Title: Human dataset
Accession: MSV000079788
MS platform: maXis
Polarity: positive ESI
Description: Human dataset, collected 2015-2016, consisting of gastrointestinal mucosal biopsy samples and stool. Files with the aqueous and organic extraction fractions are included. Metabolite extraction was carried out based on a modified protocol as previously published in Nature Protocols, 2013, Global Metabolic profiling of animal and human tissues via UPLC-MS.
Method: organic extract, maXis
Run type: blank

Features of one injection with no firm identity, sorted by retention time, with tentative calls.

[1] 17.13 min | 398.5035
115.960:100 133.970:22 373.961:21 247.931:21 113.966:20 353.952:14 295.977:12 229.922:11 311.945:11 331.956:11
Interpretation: Reads as inorganic or metal-containing ion.

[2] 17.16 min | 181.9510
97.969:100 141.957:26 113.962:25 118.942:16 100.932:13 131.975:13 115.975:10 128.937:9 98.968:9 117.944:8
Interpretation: Reads as inorganic or metal-containing ion.

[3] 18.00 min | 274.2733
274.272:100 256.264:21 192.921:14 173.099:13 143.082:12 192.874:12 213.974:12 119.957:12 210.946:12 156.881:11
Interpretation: Ion formula probably C16H36NO2+.
